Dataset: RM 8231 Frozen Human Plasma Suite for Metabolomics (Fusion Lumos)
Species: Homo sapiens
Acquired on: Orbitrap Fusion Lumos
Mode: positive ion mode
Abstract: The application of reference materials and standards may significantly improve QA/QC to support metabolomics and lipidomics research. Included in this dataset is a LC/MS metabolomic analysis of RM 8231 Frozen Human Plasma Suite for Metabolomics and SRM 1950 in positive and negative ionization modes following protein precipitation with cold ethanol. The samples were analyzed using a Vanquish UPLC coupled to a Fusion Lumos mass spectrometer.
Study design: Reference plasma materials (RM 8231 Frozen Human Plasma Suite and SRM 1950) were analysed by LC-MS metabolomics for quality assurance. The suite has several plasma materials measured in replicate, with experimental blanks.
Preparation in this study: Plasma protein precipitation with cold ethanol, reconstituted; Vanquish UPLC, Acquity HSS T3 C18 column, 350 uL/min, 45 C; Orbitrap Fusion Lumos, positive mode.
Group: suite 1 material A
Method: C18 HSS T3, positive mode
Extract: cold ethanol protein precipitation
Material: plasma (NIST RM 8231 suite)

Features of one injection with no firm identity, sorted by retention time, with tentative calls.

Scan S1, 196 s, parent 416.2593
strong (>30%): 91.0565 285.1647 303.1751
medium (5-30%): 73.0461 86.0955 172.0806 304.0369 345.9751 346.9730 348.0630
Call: C17H34N7O5+; most likely C17H33N7O5 as [M+H]+. No structure assigned. Likely class: Polypeptides. This scan alone may not settle the call.
Peak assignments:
86.0955 C5H12N+
172.0806 C5H10N5O2+
285.1647 C11H21N6O3+
303.1751 C11H23N6O4+

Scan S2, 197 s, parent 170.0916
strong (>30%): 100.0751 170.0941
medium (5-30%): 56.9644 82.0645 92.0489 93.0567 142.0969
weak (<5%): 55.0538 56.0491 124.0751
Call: C7H12N3O2+; most likely C7H11N3O2 as [M+H]+. No structure assigned.
Peak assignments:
56.0491 C3H6N+
82.0645 C5H8N+ (C2H4N2O2 lost)
92.0489 C6H6N+ (CH6N2O2 lost)
93.0567 C6H7N+•
100.0751 C5H10NO+ (C2H2N2O lost)
142.0969 C6H12N3O+ (CO lost)

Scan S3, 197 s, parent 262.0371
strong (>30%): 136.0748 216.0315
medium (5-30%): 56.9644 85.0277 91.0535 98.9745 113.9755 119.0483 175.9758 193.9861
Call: Likely tyrosine O-sulfate, NC(Cc1ccc(OS(=O)(=O)O)cc1)C(=O)O (C9H11NO6S, [M+H]+). Likely class: Carboxylic acids and derivatives.
Ranked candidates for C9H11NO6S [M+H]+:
tyrosine O-sulfate, NC(Cc1ccc(OS(=O)(=O)O)cc1)C(=O)O: 0.71
something else: 0.29
Peak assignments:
85.0277 C4H5O2+
91.0535 C7H7+ benzyl/tropylium
98.9745 H3O4S+
119.0483 C8H7O+
136.0748 C8H10NO+ tyrosine immonium
175.9758 C5H4O5S+•
216.0315 C8H10NO4S+ (CH2O2 lost)
